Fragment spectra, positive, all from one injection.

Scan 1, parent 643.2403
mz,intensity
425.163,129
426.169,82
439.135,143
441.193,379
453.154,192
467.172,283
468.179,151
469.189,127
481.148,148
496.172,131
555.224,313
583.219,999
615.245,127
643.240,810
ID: Likely formula C34H34N4O9 ([M+H]+, ion C34H35N4O9+). Energy setting: 27.5.
Fragment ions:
425.163: C25H21N4O3+
439.135: C31H19O3+
453.154: C23H23N3O7+•
468.179: C24H26N3O7+
469.189: C27H25N4O4+
481.148: C24H23N3O8+•
496.172: C25H26N3O8+
555.224: C31H31N4O6+
583.219: C32H31N4O7+
615.245: C33H35N4O8+
643.240: C34H35N4O9+ (precursor)

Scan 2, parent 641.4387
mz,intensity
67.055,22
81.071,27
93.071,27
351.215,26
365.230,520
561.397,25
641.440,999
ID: Tentative formulas, best first: C37H62NaO7+ (82% of fragment height). Low-mass fragments fit 93.071 C7H9+, 81.071 C6H9+. Energy setting: 27.5.

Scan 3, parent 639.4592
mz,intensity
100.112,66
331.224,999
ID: Tentative formulas, best first: C35H63N2O8+ (87% of fragment height). Low-mass fragments fit 100.112 C6H14N+. Energy setting: 27.5.

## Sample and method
Source given for the study: Boehmeria nivea
Instrument: Q Exactive
Title: Reference metabolome of Boehmeria nivea, several tissues, redundant spectra removed
